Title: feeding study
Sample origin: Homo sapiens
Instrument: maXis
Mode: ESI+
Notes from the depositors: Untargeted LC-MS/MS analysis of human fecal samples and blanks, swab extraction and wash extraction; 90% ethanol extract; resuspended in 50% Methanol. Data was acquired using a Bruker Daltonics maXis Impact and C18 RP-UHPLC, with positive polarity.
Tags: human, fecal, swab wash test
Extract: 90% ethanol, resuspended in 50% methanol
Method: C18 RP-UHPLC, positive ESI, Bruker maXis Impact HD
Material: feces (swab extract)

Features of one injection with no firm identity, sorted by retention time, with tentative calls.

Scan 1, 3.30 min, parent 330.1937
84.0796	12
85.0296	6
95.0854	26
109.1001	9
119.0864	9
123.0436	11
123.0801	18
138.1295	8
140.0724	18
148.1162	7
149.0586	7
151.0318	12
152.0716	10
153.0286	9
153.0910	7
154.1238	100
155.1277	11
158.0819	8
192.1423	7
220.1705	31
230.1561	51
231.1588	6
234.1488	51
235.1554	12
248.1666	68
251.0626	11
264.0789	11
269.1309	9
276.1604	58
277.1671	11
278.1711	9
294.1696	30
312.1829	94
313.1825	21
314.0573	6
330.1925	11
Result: Neutral losses: H2O to 312.1829, 3 H2O to 276.1604. Low-mass fragments fit 119.0864 C9H11+, 95.0854 C7H11+, 84.0796 C5H10N+.

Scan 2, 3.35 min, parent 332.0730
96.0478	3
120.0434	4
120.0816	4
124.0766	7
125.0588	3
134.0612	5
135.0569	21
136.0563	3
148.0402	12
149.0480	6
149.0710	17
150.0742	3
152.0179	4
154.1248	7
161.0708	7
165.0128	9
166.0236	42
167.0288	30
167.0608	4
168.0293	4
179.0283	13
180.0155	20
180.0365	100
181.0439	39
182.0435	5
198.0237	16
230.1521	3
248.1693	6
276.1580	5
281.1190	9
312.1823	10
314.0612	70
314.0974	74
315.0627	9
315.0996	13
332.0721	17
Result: Neutral losses: H2O to 314.0612. Low-mass fragments fit 166.0236 C6H4N3O3+.

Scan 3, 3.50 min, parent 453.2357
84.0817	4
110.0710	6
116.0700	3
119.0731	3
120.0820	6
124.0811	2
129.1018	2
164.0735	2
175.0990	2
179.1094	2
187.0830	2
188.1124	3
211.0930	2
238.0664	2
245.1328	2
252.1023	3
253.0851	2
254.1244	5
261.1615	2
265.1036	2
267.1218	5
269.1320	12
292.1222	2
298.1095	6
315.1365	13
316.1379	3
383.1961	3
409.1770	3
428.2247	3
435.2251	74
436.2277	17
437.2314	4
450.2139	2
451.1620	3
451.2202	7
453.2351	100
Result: Neutral losses: H2O to 435.2251. Low-mass fragments fit 84.0817 C5H10N+.

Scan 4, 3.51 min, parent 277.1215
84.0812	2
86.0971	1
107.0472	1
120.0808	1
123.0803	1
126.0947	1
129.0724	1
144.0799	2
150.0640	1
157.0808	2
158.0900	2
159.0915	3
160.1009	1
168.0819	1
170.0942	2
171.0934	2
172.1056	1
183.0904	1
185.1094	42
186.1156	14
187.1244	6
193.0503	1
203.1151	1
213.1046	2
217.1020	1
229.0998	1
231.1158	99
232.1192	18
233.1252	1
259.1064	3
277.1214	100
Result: Neutral losses: CH2O2 to 231.1158. Formula candidates: C11H21N2O4S+, score 0.49.

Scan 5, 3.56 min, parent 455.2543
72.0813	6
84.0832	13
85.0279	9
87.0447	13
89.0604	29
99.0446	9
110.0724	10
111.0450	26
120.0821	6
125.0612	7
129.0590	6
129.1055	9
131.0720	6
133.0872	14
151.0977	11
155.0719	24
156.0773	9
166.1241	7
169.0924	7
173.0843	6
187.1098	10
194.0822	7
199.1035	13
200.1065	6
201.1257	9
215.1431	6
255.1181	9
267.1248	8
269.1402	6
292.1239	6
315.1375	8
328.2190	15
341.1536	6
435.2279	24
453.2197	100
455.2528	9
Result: Low-mass fragments fit 111.0450 C6H7O2+, 99.0446 C5H7O2+, 89.0604 C4H9O2+, 87.0447 C4H7O2+, 85.0279 C4H5O2+, 72.0813 C4H10N+. Often a marker: 89.0604 (polyethylene glycol unit); isomers are possible.

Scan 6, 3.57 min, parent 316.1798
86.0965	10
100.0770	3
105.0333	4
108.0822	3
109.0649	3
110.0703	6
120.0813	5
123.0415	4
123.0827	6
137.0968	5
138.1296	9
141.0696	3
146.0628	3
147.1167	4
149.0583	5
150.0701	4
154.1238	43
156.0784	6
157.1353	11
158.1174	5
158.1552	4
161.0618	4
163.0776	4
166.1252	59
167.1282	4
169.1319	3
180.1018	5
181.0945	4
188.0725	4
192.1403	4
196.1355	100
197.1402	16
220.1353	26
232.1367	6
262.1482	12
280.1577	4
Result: Neutral losses: 3 H2O to 262.1482. Low-mass fragments fit 137.0968 C9H13O+, 86.0965 C5H12N+.

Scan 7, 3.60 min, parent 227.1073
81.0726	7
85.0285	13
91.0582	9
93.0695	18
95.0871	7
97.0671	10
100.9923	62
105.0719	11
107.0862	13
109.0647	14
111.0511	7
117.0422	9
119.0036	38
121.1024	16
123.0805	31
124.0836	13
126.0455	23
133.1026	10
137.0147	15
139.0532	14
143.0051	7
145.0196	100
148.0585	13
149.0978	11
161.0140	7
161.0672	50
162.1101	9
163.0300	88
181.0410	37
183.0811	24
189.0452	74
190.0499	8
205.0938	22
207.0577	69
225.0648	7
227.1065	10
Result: Low-mass fragments fit 107.0862 C8H11+, 93.0695 C7H9+.

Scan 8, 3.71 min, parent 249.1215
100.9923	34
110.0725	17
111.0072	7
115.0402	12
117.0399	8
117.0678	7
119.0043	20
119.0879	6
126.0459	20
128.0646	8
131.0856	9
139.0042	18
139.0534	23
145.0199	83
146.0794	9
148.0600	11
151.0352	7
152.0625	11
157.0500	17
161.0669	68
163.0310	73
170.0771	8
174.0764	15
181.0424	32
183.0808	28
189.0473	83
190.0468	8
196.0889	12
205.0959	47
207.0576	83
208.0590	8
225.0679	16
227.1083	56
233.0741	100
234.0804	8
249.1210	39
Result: Tentative composition C13H17N2O3+. The call may need more than this one scan. Some main peaks are unassigned, so the spectrum may be mixed.

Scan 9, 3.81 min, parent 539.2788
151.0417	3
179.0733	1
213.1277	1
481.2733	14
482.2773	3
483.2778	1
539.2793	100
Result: Formula candidates: C27H43N2O7S+, score 0.12.

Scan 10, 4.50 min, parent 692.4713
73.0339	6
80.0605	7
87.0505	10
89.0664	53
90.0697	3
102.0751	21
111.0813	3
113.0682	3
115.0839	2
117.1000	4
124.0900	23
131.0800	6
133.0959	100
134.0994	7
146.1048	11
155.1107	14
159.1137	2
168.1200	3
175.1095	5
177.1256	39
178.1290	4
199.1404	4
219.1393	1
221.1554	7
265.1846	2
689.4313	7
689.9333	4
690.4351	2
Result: Low-mass fragments fit 133.0959 C5H13N2O2+, 131.0800 C5H11N2O2+.

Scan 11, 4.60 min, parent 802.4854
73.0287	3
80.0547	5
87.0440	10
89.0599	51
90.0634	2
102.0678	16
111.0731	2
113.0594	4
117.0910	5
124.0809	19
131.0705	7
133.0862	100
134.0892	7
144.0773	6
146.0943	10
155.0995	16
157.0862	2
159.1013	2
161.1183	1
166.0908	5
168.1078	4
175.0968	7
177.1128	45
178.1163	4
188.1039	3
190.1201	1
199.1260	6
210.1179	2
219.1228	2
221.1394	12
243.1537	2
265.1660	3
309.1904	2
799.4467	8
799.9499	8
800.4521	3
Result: Low-mass fragments fit 133.0862 C6H13O3+, 131.0705 C6H11O3+, 89.0599 C4H9O2+, 87.0440 C4H7O2+. Often a marker: 133.0862 (polyethylene glycol unit), 89.0599 (polyethylene glycol unit); isomers are possible.

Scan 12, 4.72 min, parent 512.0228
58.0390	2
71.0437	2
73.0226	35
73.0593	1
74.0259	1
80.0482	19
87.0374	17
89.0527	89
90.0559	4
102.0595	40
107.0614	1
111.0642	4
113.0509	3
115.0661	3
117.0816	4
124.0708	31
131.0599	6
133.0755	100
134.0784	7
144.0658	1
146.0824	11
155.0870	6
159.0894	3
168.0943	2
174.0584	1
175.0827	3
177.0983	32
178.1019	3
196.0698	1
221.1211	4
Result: Low-mass fragments fit 133.0755 C8H9N2+, 131.0599 C8H7N2+.

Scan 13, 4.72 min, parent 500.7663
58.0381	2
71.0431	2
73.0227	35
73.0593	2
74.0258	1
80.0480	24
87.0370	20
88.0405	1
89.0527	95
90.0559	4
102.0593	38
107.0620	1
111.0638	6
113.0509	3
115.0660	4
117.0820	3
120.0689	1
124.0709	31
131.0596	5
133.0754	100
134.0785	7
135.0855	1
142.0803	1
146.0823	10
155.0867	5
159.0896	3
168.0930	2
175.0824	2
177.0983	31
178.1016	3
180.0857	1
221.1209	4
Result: Low-mass fragments fit 133.0754 C8H9N2+, 131.0596 C8H7N2+.

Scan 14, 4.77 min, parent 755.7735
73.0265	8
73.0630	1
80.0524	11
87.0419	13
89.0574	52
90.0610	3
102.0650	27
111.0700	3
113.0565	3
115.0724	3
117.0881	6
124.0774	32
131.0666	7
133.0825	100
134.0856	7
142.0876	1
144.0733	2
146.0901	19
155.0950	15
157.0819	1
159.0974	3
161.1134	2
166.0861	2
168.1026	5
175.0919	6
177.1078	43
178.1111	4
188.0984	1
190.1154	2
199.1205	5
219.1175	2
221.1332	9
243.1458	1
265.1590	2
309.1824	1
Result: Low-mass fragments fit 168.1026 C9H14NO2+, 102.0650 C3H8N3O+.

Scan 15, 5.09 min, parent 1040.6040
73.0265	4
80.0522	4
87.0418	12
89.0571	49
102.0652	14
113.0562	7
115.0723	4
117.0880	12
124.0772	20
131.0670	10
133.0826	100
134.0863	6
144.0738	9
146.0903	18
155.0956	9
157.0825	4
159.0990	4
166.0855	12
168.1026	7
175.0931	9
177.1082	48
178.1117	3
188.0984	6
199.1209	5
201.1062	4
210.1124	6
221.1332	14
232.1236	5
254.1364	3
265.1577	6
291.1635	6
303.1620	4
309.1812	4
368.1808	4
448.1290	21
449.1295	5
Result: Low-mass fragments fit 168.1026 C9H14NO2+, 102.0652 C3H8N3O+.

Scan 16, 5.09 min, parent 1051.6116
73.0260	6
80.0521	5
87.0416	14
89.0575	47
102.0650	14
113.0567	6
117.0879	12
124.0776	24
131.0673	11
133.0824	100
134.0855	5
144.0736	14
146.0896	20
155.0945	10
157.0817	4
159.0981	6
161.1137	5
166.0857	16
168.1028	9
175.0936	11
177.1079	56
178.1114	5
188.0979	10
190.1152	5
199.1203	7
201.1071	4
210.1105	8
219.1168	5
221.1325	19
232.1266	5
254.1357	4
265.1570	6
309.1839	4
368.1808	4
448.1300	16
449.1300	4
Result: Low-mass fragments fit 168.1028 C9H14NO2+, 102.0650 C3H8N3O+.
